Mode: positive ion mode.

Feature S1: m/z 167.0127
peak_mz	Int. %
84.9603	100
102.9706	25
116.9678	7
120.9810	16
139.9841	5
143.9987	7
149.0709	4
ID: Likely inorganic or metal-containing ion. RT 3.8 min.

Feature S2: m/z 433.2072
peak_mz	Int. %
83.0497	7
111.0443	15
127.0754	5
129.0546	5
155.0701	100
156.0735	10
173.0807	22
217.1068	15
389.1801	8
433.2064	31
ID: Tentatively 1,4,7,14,17,20-hexaoxacyclohexacosane-8,13,21,26-tetrone, O=C1CCCCC(=O)OCCOCCOC(=O)CCCCC(=O)OCCOCCO1 (C20H32O10, [M+H]+). Class: Carboxylic acids and derivatives. RT 3.8 min.
Annotated peaks: 83.0497: C5H7O+ | 111.0443: C6H7O2+ | 127.0754: C7H11O2+ | 129.0546: C6H9O3+ | 173.0807: C8H13O4+ | 217.1068: C10H17O5+ | 389.1801: C18H29O9+ loss of C2H4O | 433.2064: C20H33O10+ precursor
Possible structures for C20H32O10 [M+H]+ (probability): 1,4,7,14,17,20-hexaoxacyclohexacosane-8,13,21,26-tetrone, O=C1CCCCC(=O)OCCOCCOC(=O)CCCCC(=O)OCCOCCO1 67% | none of these 33%

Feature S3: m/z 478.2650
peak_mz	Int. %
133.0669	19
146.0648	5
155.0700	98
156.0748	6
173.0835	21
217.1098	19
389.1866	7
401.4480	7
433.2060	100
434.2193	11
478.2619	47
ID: Tentative composition C22H40NO10+. Another ion of the same compound would help confirm this. RT 3.8 min.
Annotated peaks: 217.1098: C10H17O5+ | 433.2060: C20H33O10+ loss of C2H7N | 478.2619: C22H40NO10+ precursor

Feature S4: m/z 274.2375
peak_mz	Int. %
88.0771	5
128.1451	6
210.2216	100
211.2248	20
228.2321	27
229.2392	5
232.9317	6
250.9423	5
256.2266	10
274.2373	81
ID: Tentative composition C15H32NO3+. A better scan would help confirm this. RT 3.8 min.
Annotated peaks: 88.0771: C4H10NO+ loss of C11H22O2 | 128.1451: C8H18N+ loss of C7H14O3 | 210.2216: C14H28N+ loss of CH2O2 + H2O | 228.2321: C14H30NO+ loss of CH2O2 | 256.2266: C15H30NO2+ loss of H2O | 274.2373: C15H32NO3+ precursor

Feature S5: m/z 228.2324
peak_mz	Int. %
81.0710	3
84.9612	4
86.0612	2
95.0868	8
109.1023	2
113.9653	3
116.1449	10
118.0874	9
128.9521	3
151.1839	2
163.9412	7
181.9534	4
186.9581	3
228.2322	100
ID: Tentative composition C14H30NO+. A better scan would help confirm this. RT 3.8 min.

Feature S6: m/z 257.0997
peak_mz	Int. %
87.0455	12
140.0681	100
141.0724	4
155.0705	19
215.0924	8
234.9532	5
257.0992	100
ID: The ion is C10H18NaO6+. Another ion of the same compound would help confirm this. RT 3.8 min.

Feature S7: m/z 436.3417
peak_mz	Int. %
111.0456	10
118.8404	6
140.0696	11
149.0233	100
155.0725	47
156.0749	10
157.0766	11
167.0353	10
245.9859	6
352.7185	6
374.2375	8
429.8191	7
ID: Ion C26H46NO4+, likely [M+NH4]+ of C26H42O4; structure open. Class: Benzene and substituted derivatives. A better scan would help confirm this. RT 3.9 min.
Annotated peaks: 111.0456: C6H7O2+ | 149.0233: C8H5O3+ | 167.0353: C8H7O4+
Possible structures for C26H42O4 [M+NH4]+ (probability): Dinonyl phthalate, CCCCCCCCCOC(=O)c1ccccc1C(=O)OCCCCCCCCC 7% | dinonan-2-yl benzene-1,3-dicarboxylate, CCCCCCCC(C)OC(=O)c1cccc(C(=O)OC(C)CCCCCCC)c1 3% | none of these 90%

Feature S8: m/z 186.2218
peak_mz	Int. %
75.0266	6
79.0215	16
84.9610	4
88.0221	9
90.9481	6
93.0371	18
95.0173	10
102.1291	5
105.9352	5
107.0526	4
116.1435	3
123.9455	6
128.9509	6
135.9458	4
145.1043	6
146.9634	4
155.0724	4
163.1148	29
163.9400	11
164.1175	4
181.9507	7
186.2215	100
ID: Tentative composition C12H28N+. Possibly formed in the source. RT 3.9 min.

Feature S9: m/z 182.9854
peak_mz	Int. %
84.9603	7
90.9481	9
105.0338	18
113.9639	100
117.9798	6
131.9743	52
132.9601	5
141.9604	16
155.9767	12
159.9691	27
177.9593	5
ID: Likely inorganic or metal-containing ion. RT 3.9 min.

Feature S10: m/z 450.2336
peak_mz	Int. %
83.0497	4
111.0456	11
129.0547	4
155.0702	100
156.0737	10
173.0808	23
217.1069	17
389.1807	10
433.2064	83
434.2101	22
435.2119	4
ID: Likely 1,4,7,14,17,20-hexaoxacyclohexacosane-8,13,21,26-tetrone, O=C1CCCCC(=O)OCCOCCOC(=O)CCCCC(=O)OCCOCCO1 (C20H32O10, [M+NH4]+). Class: Carboxylic acids and derivatives. RT 3.9 min.
Annotated peaks: 83.0497: C5H7O+ | 111.0456: C6H7O2+ | 129.0547: C6H9O3+ | 173.0808: C8H13O4+ | 217.1069: C10H17O5+ | 389.1807: C18H29O9+ loss of C2H7NO | 433.2064: C20H33O10+ loss of NH3
Possible structures for C20H32O10 [M+NH4]+ (probability): 1,4,7,14,17,20-hexaoxacyclohexacosane-8,13,21,26-tetrone, O=C1CCCCC(=O)OCCOCCOC(=O)CCCCC(=O)OCCOCCO1 74% | none of these 26%

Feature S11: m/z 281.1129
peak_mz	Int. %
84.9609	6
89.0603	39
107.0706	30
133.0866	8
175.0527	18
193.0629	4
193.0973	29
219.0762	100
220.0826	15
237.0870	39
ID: By mass alone: 107.0706 C4H11O3+, 89.0603 C4H9O2+. Possible markers: 89.0603 (polyethylene glycol unit). Formula: undetermined. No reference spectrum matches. RT 3.9 min.

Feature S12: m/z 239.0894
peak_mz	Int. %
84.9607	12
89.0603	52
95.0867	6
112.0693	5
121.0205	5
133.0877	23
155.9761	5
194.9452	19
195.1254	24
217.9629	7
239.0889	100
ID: Tentatively Lactone G (AA-DEG), O=C1CCCCC(=O)OCCOCCO1 (C10H16O5, [M+Na]+). Another ion of the same compound would help confirm this. RT 3.9 min.
Annotated peaks: 89.0603: C4H9O2+ loss of C6H7NaO3 | 95.0867: C7H11+ loss of C3H5NaO5 | 133.0877: C6H13O3+ loss of C4H3NaO2 | 239.0889: C10H16NaO5+ precursor

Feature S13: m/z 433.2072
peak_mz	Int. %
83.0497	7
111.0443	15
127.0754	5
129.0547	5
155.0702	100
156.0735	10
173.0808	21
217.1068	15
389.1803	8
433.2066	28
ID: Tentatively 1,4,7,14,17,20-hexaoxacyclohexacosane-8,13,21,26-tetrone, O=C1CCCCC(=O)OCCOCCOC(=O)CCCCC(=O)OCCOCCO1 (C20H32O10, [M+H]+). Class: Carboxylic acids and derivatives. RT 3.9 min.
Annotated peaks: 83.0497: C5H7O+ | 111.0443: C6H7O2+ | 127.0754: C7H11O2+ | 129.0547: C6H9O3+ | 173.0808: C8H13O4+ | 217.1068: C10H17O5+ | 389.1803: C18H29O9+ loss of C2H4O | 433.2066: C20H33O10+ precursor
Possible structures for C20H32O10 [M+H]+ (probability): 1,4,7,14,17,20-hexaoxacyclohexacosane-8,13,21,26-tetrone, O=C1CCCCC(=O)OCCOCCOC(=O)CCCCC(=O)OCCOCCO1 67% | none of these 33%

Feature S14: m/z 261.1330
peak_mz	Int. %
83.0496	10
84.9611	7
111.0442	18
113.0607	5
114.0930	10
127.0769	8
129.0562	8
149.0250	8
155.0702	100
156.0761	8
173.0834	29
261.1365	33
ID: Reads as magnesium adduct ion (MgC12H19N3O2+). RT 3.9 min.

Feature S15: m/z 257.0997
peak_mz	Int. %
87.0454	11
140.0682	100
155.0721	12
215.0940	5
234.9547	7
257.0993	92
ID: The ion is C10H18NaO6+. Another ion of the same compound would help confirm this. RT 3.9 min.

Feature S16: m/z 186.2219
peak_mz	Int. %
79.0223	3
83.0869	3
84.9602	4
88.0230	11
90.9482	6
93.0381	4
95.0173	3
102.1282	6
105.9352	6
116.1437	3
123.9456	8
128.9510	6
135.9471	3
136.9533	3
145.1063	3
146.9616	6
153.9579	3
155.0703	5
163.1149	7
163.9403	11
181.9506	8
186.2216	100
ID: Tentative composition C12H28N+. Possibly formed in the source. RT 3.9 min.

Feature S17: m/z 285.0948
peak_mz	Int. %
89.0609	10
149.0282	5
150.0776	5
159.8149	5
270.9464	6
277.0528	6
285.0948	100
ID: The ion is C11H18NaO7+. Another ion of the same compound would help confirm this. RT 4.0 min.

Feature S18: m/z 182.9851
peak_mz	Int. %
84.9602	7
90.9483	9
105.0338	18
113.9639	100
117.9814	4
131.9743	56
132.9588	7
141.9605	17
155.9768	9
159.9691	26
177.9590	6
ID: Likely inorganic or metal-containing ion. RT 4.0 min.

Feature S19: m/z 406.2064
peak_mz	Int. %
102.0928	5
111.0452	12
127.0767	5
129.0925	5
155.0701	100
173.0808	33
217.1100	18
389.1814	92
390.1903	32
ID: Tentatively 1,4,7,14,17-pentaoxacyclotricosane-8,13,18,23-tetrone, O=C1CCCCC(=O)OCCOC(=O)CCCCC(=O)OCCOCCO1 or a related isomer (C18H28O9, [M+NH4]+). Class: Carboxylic acids and derivatives. RT 4.0 min.
Annotated peaks: 111.0452: C6H7O2+ | 127.0767: C7H11O2+ | 129.0925: C7H13O2+ | 173.0808: C8H13O4+ | 389.1814: C18H29O9+ loss of NH3
Possible structures for C18H28O9 [M+NH4]+ (probability): 1,4,7,14,17-pentaoxacyclotricosane-8,13,18,23-tetrone, O=C1CCCCC(=O)OCCOC(=O)CCCCC(=O)OCCOCCO1 38% | none of these 62%

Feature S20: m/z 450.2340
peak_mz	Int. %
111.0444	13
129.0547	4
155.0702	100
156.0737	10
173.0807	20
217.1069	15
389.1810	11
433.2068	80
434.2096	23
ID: Likely 1,4,7,14,17,20-hexaoxacyclohexacosane-8,13,21,26-tetrone, O=C1CCCCC(=O)OCCOCCOC(=O)CCCCC(=O)OCCOCCO1 (C20H32O10, [M+NH4]+). Class: Carboxylic acids and derivatives. RT 4.0 min.
Annotated peaks: 111.0444: C6H7O2+ | 129.0547: C6H9O3+ | 173.0807: C8H13O4+ | 217.1069: C10H17O5+ | 389.1810: C18H29O9+ loss of C2H7NO | 433.2068: C20H33O10+ loss of NH3
Possible structures for C20H32O10 [M+NH4]+ (probability): 1,4,7,14,17,20-hexaoxacyclohexacosane-8,13,21,26-tetrone, O=C1CCCCC(=O)OCCOCCOC(=O)CCCCC(=O)OCCOCCO1 74% | none of these 26%

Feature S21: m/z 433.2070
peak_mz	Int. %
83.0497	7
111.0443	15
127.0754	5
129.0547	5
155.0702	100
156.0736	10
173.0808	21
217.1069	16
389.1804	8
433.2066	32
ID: Tentatively 1,4,7,14,17,20-hexaoxacyclohexacosane-8,13,21,26-tetrone, O=C1CCCCC(=O)OCCOCCOC(=O)CCCCC(=O)OCCOCCO1 (C20H32O10, [M+H]+). RT 4.0 min.
Annotated peaks: 83.0497: C5H7O+ | 111.0443: C6H7O2+ | 127.0754: C7H11O2+ | 129.0547: C6H9O3+ | 173.0808: C8H13O4+ | 217.1069: C10H17O5+ | 389.1804: C18H29O9+ loss of C2H4O | 433.2066: C20H33O10+ precursor
Possible structures for C20H32O10 [M+H]+ (probability): 1,4,7,14,17,20-hexaoxacyclohexacosane-8,13,21,26-tetrone, O=C1CCCCC(=O)OCCOCCOC(=O)CCCCC(=O)OCCOCCO1 67% | none of these 33%

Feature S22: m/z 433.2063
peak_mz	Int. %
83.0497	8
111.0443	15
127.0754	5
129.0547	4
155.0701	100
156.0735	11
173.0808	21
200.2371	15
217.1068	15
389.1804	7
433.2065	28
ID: Tentatively 1,4,7,14,17,20-hexaoxacyclohexacosane-8,13,21,26-tetrone, O=C1CCCCC(=O)OCCOCCOC(=O)CCCCC(=O)OCCOCCO1 (C20H32O10, [M+H]+). Class: Carboxylic acids and derivatives. RT 4.1 min.
Annotated peaks: 83.0497: C5H7O+ | 111.0443: C6H7O2+ | 127.0754: C7H11O2+ | 129.0547: C6H9O3+ | 173.0808: C8H13O4+ | 217.1068: C10H17O5+ | 389.1804: C18H29O9+ loss of C2H4O | 433.2065: C20H33O10+ precursor
Possible structures for C20H32O10 [M+H]+ (probability): 1,4,7,14,17,20-hexaoxacyclohexacosane-8,13,21,26-tetrone, O=C1CCCCC(=O)OCCOCCOC(=O)CCCCC(=O)OCCOCCO1 67% | none of these 33%

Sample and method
Species: Homo sapiens
Acquired on: Q Exactive
Preparation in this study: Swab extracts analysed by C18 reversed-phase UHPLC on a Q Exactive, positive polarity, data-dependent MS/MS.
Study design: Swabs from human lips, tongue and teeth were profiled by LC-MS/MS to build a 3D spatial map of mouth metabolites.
Method: C18 RP-UHPLC, Q Exactive, positive mode
Material: mouth swab
Dataset: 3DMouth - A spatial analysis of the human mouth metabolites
Tags: Human, Swab, Mouth, Teeth
